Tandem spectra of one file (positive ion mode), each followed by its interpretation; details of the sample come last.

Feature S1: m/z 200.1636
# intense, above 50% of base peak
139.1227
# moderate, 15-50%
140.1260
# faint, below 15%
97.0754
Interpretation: Tentative composition C11H22NO2+. The call may need more than this one scan. Elutes at 1962 s.

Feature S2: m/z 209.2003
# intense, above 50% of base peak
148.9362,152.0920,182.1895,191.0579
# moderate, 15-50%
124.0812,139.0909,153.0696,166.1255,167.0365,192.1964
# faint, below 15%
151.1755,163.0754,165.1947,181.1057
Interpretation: Precursor loses HCN to 182.1895. No confident formula. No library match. Elutes at 1732 s.

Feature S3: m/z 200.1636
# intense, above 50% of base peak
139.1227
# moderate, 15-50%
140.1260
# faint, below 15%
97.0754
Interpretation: Tentative composition C11H22NO2+. The call may need more than this one scan. Elutes at 2020 s.

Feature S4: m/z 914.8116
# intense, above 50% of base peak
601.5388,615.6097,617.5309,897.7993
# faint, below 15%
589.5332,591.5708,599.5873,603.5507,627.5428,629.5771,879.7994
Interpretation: Tentative composition C58H108NO6+. Elutes at 1669 s.

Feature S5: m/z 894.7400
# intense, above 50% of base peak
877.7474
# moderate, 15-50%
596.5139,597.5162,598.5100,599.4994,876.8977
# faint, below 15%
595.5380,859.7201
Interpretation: Tentative composition C57H98NO6+. What was isolated is the M+2 isotope of that ion. Elutes at 1547 s.

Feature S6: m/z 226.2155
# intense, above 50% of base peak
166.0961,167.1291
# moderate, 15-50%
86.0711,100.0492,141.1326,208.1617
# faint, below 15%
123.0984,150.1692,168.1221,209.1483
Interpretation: No confident formula. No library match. Elutes at 1948 s.

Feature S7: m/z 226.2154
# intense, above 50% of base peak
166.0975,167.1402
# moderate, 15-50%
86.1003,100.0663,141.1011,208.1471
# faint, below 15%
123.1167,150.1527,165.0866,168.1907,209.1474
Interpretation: Fragments with one fitting formula: 123.1167 C9H15+. No confident formula. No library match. Elutes at 2006 s.

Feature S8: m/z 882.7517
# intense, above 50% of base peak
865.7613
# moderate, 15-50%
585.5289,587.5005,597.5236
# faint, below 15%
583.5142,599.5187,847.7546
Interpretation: Composition C56H100NO6+; not identified further. This scan alone may not settle the call. Some main peaks are unassigned, so the spectrum may be mixed. Elutes at 1589 s.

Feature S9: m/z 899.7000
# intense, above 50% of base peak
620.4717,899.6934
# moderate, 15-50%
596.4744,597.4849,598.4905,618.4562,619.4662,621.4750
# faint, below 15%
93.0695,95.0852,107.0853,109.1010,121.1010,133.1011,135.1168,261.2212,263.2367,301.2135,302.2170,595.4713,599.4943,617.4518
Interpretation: Fragments with one fitting formula: 135.1168 C10H15+, 133.1011 C10H13+, 121.1010 C9H13+, 109.1010 C8H13+, 107.0853 C8H11+, 95.0852 C7H11+, 93.0695 C7H9+. No confident formula. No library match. Elutes at 1553 s.

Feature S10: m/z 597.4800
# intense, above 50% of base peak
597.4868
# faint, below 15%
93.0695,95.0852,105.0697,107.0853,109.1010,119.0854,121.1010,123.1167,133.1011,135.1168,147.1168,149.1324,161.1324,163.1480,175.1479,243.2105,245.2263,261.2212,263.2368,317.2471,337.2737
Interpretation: Ranked ion formulas (unconfirmed): C34H65N2O6+, score 0.54. If C34H65N2O6+: assigned ions: 337.2737 C21H37O3+, 317.2471 C21H33O2+, 263.2368 C18H31O+, 261.2212 C18H29O+, 245.2263 C18H29+, 243.2105 C18H27+, 175.1479 C13H19+, 163.1480 C12H19+, 161.1324 C12H17+, 149.1324 C11H17+, 147.1168 C11H15+, 135.1168 C10H15+, 133.1011 C10H13+, 123.1167 C9H15+, 121.1010 C9H13+, 119.0854 C9H11+, 109.1010 C8H13+, 107.0853 C8H11+, 105.0697 C8H9+, 95.0852 C7H11+, 93.0695 C7H9+. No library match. Elutes at 1608 s.

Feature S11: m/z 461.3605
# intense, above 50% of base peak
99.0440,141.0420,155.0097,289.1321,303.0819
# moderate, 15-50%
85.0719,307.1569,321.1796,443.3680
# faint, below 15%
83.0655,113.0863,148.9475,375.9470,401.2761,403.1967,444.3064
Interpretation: Tentative composition C29H49O4+. This scan alone may not settle the call. Some main peaks are unassigned, so the spectrum may be mixed. Elutes at 1934 s.

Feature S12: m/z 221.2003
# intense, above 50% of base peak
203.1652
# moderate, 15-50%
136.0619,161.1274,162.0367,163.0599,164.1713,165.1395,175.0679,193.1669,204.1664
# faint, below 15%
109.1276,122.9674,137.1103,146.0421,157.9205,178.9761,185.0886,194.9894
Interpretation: Precursor loses C4H8 to 165.1395. No confident formula. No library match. Elutes at 1725 s.

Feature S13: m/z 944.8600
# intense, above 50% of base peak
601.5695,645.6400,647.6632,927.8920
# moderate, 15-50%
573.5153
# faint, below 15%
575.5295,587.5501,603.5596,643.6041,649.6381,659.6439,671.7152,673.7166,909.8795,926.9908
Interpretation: Tentative composition C60H114NO6+. Elutes at 1733 s.

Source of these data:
Organism or sample type: Homo sapiens
Mass spectrometer: LTQ Velos ETD
Method: LC-MS/MS lipidomics, positive mode
Material: blood plasma
Clinical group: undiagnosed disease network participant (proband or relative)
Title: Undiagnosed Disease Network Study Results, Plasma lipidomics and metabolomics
